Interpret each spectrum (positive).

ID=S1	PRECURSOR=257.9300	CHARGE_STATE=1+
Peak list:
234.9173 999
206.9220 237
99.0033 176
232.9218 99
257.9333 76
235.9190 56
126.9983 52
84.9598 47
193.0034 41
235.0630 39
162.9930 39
Likely inorganic or metal-containing ion. Estimated probability 0.80. It comes off at 183 s.

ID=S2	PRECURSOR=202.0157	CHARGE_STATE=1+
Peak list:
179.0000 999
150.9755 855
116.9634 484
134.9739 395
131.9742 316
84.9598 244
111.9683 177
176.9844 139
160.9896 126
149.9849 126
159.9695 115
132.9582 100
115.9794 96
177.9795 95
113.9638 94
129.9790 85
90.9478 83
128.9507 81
Likely inorganic or metal-containing ion. Estimated probability 0.80. It comes off at 184 s.

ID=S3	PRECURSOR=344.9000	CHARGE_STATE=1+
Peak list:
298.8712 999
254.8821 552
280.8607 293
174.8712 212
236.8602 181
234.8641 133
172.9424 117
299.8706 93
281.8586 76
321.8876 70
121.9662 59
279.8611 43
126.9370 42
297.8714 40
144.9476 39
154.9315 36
Likely inorganic or metal-containing ion. Estimated probability 0.80. It comes off at 184 s.

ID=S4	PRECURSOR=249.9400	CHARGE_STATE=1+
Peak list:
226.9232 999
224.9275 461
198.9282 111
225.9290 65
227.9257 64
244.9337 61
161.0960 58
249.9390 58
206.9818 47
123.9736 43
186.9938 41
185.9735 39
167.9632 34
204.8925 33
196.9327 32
Likely inorganic or metal-containing ion. Estimated probability 0.80. It comes off at 184 s.

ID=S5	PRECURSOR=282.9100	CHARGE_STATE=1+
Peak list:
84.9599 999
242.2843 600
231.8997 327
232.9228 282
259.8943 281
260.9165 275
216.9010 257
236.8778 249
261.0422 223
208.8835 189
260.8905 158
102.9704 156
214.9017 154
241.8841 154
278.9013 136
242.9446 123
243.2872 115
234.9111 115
Likely inorganic or metal-containing ion. Estimated probability 0.80. It comes off at 188 s.

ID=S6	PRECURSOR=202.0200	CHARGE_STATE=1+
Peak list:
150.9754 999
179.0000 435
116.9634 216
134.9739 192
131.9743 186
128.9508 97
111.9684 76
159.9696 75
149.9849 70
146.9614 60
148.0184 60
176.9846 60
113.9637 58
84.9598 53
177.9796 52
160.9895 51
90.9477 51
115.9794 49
Likely inorganic or metal-containing ion. Estimated probability 0.80. It comes off at 190 s.

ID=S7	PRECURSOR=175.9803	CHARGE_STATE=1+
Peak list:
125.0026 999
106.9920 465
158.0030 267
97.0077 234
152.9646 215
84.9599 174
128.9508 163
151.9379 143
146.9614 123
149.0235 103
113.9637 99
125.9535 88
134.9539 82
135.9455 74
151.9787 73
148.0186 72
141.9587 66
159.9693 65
Likely inorganic or metal-containing ion. This scan alone may not settle the call. Estimated probability 0.78. It comes off at 191 s.

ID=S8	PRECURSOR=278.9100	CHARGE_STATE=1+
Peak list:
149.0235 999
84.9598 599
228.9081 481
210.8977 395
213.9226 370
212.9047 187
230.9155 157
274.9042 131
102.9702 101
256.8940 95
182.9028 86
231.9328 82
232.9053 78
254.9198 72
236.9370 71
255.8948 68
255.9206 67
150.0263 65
Likely inorganic or metal-containing ion. Estimated probability 0.80. It comes off at 191 s.

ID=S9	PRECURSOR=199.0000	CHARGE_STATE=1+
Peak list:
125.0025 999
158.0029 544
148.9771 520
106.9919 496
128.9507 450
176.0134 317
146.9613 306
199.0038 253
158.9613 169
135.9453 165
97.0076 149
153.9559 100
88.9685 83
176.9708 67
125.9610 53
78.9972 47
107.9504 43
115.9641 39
Likely inorganic or metal-containing ion. Estimated probability 0.80. It comes off at 194 s.

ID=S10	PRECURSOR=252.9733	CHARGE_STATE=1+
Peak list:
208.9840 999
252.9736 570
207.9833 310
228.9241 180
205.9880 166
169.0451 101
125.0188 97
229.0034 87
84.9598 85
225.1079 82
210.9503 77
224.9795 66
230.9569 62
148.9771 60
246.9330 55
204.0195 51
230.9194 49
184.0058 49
Likely inorganic or metal-containing ion. Estimated probability 0.80. It comes off at 195 s.

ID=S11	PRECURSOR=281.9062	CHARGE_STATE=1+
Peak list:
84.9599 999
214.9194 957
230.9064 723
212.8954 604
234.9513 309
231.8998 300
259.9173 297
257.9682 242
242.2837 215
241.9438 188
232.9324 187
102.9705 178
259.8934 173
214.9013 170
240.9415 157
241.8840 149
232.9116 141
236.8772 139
Likely inorganic or metal-containing ion. Estimated probability 0.80. It comes off at 197 s.

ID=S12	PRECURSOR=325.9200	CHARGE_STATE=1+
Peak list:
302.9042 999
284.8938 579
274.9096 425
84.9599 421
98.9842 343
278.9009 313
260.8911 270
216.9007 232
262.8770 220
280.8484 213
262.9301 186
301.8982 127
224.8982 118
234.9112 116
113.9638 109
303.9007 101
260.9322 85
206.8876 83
Likely inorganic or metal-containing ion. Estimated probability 0.80. It comes off at 198 s.

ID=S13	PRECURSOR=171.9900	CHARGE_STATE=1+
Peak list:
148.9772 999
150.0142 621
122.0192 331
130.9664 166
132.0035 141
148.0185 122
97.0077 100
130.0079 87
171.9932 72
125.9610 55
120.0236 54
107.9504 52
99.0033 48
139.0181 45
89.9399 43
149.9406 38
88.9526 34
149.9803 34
Reads as iron adduct ion (FeC2H9N2O2Na+). Estimated probability 0.91. It comes off at 199 s.

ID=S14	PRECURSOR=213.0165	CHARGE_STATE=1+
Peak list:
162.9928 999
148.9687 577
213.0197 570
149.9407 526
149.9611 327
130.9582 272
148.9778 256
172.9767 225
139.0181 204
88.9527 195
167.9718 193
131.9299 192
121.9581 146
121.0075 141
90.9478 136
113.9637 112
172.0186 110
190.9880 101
Likely inorganic or metal-containing ion. Estimated probability 0.80. It comes off at 200 s.

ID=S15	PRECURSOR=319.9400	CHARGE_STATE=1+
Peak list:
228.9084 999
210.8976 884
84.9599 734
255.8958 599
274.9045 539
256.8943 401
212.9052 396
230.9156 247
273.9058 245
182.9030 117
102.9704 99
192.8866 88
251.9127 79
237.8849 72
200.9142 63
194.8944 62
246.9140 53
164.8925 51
Likely inorganic or metal-containing ion. Estimated probability 0.80. It comes off at 205 s.

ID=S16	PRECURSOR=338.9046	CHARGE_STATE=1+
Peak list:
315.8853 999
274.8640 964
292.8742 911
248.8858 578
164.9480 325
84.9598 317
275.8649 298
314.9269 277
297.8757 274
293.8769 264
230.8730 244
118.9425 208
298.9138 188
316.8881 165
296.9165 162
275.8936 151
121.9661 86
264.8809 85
Likely inorganic or metal-containing ion. Estimated probability 0.80. It comes off at 205 s.

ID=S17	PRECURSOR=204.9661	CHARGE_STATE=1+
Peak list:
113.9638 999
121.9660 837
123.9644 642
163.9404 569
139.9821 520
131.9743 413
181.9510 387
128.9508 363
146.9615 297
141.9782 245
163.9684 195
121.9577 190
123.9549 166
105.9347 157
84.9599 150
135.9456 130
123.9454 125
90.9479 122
Likely inorganic or metal-containing ion. This scan alone may not settle the call. Estimated probability 0.78. It comes off at 206 s.

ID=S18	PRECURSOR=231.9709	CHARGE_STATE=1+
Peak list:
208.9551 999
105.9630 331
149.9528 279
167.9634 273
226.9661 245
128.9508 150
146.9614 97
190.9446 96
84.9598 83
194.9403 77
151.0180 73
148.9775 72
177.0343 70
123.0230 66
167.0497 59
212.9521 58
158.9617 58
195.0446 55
Likely inorganic or metal-containing ion. Estimated probability 0.80. It comes off at 212 s.

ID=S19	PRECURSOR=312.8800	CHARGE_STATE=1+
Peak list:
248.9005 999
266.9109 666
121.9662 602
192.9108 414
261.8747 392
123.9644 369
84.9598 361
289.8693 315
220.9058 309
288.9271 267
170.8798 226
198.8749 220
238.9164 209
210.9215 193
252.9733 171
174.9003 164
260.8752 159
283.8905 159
Likely inorganic or metal-containing ion. Estimated probability 0.80. It comes off at 213 s.

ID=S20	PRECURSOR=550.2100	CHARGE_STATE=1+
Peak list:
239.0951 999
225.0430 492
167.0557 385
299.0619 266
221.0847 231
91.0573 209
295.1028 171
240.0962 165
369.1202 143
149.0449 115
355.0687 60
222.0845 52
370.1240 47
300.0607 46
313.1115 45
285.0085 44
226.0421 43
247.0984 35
Likely siloxane background ion. Estimated probability 0.95. It comes off at 214 s.

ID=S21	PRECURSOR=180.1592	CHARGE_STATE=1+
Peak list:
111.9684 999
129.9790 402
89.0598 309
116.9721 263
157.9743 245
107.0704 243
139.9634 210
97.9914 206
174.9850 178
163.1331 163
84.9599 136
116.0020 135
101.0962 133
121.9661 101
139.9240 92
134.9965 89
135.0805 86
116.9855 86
Tentative composition C8H22NO3+. Some main peaks are unassigned, so the spectrum may be mixed. It comes off at 216 s.

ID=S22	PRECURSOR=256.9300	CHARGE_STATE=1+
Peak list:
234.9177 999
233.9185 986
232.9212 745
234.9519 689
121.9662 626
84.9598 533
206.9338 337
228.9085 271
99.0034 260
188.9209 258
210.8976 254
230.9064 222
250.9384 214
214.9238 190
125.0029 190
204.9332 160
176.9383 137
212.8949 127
Likely inorganic or metal-containing ion. Estimated probability 0.80. It comes off at 217 s.

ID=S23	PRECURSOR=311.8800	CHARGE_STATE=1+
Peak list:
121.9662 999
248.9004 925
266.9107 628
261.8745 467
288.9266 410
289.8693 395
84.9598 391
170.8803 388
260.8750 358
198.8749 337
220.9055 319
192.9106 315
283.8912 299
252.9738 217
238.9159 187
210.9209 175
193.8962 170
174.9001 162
Likely inorganic or metal-containing ion. Estimated probability 0.80. It comes off at 218 s.

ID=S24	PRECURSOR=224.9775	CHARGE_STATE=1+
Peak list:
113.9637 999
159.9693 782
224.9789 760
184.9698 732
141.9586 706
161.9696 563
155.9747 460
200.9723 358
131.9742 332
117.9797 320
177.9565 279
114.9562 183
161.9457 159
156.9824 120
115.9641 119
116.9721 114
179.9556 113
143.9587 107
Likely inorganic or metal-containing ion. Estimated probability 0.80. It comes off at 219 s.

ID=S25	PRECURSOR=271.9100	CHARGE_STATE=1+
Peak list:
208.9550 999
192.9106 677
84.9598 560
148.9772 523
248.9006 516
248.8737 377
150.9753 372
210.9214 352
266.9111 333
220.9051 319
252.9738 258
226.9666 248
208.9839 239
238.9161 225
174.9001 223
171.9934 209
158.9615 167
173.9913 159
Unassigned. It comes off at 220 s.

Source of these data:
Instrument: Q Exactive
Run type: blank
Study: ONR RatStudy
